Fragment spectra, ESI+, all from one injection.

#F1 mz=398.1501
DOMINANT, >50%: 266.1068 [C11H16N5OS+]
MAJOR, 20-50%: 398.1477 [C16H24N5O5S+ precursor]
MINOR, 5-20%: 121.0495; 267.1075
TRACE, <5%: 268.1078
Identity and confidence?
C16H24N5O5S+; most likely C16H23N5O5S as [M+H]+. No structure assigned. RT 9.9 min.
Ranked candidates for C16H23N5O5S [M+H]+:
- 2-Methylthioribosyl-trans-zeatin, CSc1nc(NCC=C(C)CO)c2ncn(C3OC(CO)C(O)C3O)c2n1 0.15
- CSc1nc(NC(O)C=C(C)C)c2ncn(C3OC(CO)C(O)C3O)c2n1 0.11
- other 0.74

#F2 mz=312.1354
DOMINANT, >50%: 294.1234 [C17H16N3O2+ (loss of H2O)]
MAJOR, 20-50%: 278.1724; 295.1198
MINOR, 5-20%: 104.0476; 111.0928; 130.0664; 182.0803 [C9H12NO3+]; 280.0893; 284.1392 [C16H18N3O2+ (loss of CO)]; 296.1313
Which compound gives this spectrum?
C17H18N3O3+; most likely C17H17N3O3 as [M+H]+. No structure assigned. RT 9.9 min.

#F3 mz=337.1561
DOMINANT, >50%: 292.1179 [C18H16N2O2+•]; 305.1275 [C19H17N2O2+ (loss of CH4O)]; 337.1535 [C20H21N2O3+ precursor]
MINOR, 5-20%: 277.1262; 291.1067; 293.1217; 306.1287
TRACE, <5%: 130.0685; 319.1327; 335.1292
Identity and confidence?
C20H21N2O3+; most likely C20H20N2O3 as [M+H]+. No structure assigned. RT 9.9 min.

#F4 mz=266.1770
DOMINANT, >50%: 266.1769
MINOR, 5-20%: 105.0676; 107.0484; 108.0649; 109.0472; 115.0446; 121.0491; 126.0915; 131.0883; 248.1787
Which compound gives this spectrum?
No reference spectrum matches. No formula scored well. Small ions: 126.0915 C7H12NO+, 108.0649 C3H10NO3+. RT 10.0 min.

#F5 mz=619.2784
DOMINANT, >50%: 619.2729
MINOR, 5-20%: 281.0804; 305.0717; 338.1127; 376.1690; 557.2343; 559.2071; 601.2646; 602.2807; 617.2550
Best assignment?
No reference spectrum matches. Candidate ion formulas, none certain: C33H39N4O8+ (score 0.11, explains 83%). Mass differences fit H2O to 601.2646. RT 10.0 min.

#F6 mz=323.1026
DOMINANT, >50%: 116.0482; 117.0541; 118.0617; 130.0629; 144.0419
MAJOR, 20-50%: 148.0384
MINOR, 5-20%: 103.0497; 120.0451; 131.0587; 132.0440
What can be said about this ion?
Tentative composition C18H15N2O4+. RT 10.0 min.

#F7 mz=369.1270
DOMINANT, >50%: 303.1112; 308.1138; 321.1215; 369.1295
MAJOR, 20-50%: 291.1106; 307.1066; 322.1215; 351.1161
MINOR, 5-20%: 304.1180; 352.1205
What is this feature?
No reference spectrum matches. Candidate ion formulas, none certain: C20H21N2O3S+ (score 0.79, explains 85%). If right, neutral C20H20N2O3S, [M+H]+. If C20H21N2O3S+: assigned ions: 351.1161 C20H19N2O2S+, 321.1215 C19H17N2O3+, 307.1066 C18H15N2O3+, 303.1112 C19H15N2O2+, 291.1106 C18H15N2O2+. Mass differences fit CH4S to 321.1215. RT 10.0 min.

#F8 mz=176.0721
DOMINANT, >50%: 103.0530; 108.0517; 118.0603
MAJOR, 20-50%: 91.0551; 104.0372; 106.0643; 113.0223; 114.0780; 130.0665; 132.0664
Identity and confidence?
Tentative composition C10H10NO2+. This scan alone may not settle the call. Much of the strong signal is not assigned to this ion. RT 10.1 min.

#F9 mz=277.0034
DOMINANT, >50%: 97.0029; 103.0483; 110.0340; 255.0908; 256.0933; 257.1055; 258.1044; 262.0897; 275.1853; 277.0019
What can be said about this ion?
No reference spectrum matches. No formula scored well. RT 10.1 min.

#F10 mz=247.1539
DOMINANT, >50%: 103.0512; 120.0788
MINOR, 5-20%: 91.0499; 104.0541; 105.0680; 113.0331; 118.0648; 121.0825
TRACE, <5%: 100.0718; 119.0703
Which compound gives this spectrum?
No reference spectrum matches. No formula scored well. Small ions: 118.0648 C8H8N+. RT 10.1 min.

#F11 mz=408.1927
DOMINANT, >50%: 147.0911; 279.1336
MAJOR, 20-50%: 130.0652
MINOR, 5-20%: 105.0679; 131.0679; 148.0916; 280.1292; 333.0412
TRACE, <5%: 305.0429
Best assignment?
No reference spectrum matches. No formula scored well. Small ions: 147.0911 C9H11N2+, 130.0652 C9H8N+. Often a marker: 130.0652 (indole methylene); isomers are possible. RT 10.1 min.

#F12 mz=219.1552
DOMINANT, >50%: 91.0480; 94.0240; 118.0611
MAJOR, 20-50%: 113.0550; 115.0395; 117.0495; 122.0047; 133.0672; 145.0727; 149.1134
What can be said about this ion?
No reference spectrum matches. No formula scored well. RT 10.2 min.

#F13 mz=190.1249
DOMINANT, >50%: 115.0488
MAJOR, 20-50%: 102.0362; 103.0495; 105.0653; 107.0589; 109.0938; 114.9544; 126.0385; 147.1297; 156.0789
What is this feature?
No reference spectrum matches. No formula scored well. RT 10.3 min.

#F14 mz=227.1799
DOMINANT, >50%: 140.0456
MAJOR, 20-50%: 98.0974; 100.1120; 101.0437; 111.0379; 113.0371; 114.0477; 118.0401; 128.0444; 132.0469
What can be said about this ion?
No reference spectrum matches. No formula scored well. RT 10.3 min.

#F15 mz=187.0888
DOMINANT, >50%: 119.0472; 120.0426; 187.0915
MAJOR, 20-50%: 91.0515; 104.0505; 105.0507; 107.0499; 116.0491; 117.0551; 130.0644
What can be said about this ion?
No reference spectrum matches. No formula scored well. RT 10.4 min.

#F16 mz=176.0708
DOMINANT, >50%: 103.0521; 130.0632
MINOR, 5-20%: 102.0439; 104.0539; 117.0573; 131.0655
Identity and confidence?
Tentative composition C10H10NO2+. Another ion of the same compound would help confirm this. RT 10.4 min.

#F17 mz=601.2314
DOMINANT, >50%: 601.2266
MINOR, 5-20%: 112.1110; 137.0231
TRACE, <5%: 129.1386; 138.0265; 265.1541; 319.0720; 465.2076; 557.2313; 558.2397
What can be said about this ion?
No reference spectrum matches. No formula scored well. Small ions: 129.1386 C7H17N2+, 112.1110 C7H14N+. RT 10.5 min.

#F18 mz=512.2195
DOMINANT, >50%: 512.2163 [C30H30N3O5+ precursor]
MAJOR, 20-50%: 145.0526 [C9H7NO+•]; 160.0753 [C10H10NO+]; 303.1120 [C19H15N2O2+]; 480.1877 [C29H26N3O4+ (loss of CH4O)]
MINOR, 5-20%: 117.0560 [C8H7N+•]; 273.0995 [C18H13N2O+]; 321.1206 [C19H17N2O3+]; 335.1386 [C20H19N2O3+]; 448.1590
Annotation?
Tentative composition C30H30N3O5+. RT 10.6 min.

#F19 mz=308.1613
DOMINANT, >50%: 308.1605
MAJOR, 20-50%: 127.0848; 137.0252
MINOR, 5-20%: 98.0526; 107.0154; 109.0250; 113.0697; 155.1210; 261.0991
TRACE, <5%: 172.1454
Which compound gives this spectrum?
Tentative composition C15H22N3O4+. RT 10.6 min.

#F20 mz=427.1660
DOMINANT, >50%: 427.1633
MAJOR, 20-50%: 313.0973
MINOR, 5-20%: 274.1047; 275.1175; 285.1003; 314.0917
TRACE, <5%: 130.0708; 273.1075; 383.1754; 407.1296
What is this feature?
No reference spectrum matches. Candidate ion formulas, none certain: C18H27N4O6S+ (score 0.09, explains 81%). RT 10.6 min.

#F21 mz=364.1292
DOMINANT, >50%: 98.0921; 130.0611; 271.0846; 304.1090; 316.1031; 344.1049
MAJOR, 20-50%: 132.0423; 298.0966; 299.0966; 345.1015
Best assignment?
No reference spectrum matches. No formula scored well. RT 10.7 min.

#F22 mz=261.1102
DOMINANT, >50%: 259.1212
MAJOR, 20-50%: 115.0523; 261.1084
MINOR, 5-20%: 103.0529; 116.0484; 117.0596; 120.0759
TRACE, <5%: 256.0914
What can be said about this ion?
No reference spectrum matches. No formula scored well. Mass differences fit C6H10O4 to 115.0523. Small ions: 116.0484 C8H6N+. RT 10.7 min.

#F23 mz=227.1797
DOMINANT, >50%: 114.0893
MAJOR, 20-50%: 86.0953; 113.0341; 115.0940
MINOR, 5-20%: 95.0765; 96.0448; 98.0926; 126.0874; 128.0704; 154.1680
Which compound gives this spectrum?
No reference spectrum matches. No formula scored well. RT 10.9 min.

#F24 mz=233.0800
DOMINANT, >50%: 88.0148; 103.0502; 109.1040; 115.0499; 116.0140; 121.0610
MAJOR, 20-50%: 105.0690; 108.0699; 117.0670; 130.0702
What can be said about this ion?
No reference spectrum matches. No formula scored well. Small ions: 105.0690 C8H9+. RT 10.9 min.

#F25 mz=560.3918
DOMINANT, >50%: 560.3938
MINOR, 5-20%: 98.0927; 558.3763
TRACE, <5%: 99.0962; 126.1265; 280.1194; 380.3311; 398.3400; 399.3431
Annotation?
Tentative composition C33H54NO6+. RT 10.9 min.

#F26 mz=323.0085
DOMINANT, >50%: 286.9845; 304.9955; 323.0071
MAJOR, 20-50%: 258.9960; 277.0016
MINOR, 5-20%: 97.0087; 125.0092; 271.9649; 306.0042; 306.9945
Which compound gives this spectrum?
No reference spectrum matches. Candidate ion formulas, none certain: C7H13N2NaO7PS+ (score 0.56, explains 90%). If right, neutral C7H13N2O7PS, [M+Na]+. If C7H13N2NaO7PS+: fragment formulas: 304.9955 C7H11N2NaO6PS+, 277.0016 C6H11N2NaO5PS+, 258.9960 C7H9NaO7P+, 97.0087 C3H6NaS+. Mass differences fit H2O to 304.9955, 2 H2O to 286.9845, CH2O2 to 277.0016. RT 11.0 min.

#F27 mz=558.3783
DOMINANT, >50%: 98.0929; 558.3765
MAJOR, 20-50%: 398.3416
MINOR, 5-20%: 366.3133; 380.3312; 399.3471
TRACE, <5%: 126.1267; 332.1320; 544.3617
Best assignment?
C33H52NO6+; most likely C33H51NO6 as [M+H]+. No structure assigned. RT 11.0 min.

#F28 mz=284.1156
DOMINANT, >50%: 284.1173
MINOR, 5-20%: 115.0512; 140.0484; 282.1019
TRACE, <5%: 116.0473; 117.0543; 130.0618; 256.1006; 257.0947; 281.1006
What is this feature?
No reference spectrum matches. No formula scored well. Small ions: 117.0543 C5H9O3+. RT 11.1 min.

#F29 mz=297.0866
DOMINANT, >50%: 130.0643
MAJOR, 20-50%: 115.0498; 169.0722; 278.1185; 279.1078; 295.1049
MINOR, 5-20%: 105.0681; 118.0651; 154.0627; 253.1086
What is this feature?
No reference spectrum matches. No formula scored well. Small ions: 130.0643 C9H8N+, 118.0651 C8H8N+. Often a marker: 130.0643 (indole methylene); isomers are possible. RT 11.2 min.

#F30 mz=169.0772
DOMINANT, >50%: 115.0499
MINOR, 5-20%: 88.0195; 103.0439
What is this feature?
Tentative composition C11H9N2+. This scan alone may not settle the call. Much of the strong signal is not assigned to this ion. RT 11.2 min.

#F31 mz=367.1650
DOMINANT, >50%: 303.1109 [C19H15N2O2+ (loss of C2H8O2)]
MAJOR, 20-50%: 287.0905; 288.0888 [C18H12N2O2+•]; 304.1141; 335.1416
MINOR, 5-20%: 145.0485 [C6H9O4+]; 160.0687; 289.0880; 291.1100 [C18H15N2O2+ (loss of C3H8O2)]; 336.1481
What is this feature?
Tentative composition C21H23N2O4+. RT 11.2 min.

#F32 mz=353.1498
DOMINANT, >50%: 289.0970 [C18H13N2O2+ (loss of C2H8O2)]; 303.1120 [C19H15N2O2+ (loss of CH6O2)]; 321.1207 [C19H17N2O3+ (loss of CH4O)]
MAJOR, 20-50%: 117.0552 [C5H9O3+]; 145.0506 [C9H7NO+•]; 160.0732; 287.0789 [C18H11N2O2+ (loss of C2H10O2)]; 288.0918; 291.1114 [C18H15N2O2+ (loss of C2H6O2)]; 304.1140
What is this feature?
Tentative composition C20H21N2O4+. RT 11.3 min.

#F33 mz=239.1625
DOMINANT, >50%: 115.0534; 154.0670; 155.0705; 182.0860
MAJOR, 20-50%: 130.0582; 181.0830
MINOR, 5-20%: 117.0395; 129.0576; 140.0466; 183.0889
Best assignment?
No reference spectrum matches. No formula scored well. Small ions: 155.0705 C8H11O3+. RT 11.3 min.

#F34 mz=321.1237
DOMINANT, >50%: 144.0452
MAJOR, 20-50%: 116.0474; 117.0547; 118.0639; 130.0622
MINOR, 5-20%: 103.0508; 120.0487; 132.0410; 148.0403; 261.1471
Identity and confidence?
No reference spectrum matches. No formula scored well. Small ions: 118.0639 C8H8N+, 117.0547 C5H9O3+. RT 11.4 min.

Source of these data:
Sample origin: Paracoccus homiensis
MS platform: micrOTOF-Q II
Material: bacterial culture extract
Insecticidal activity class: C
Method: C18 reverse phase, ESI positive, micrOTOF-Q II
Medium: A1 liquid medium
Extract: ethyl acetate
Data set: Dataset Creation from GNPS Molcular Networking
Tags: Marine, Bacteria
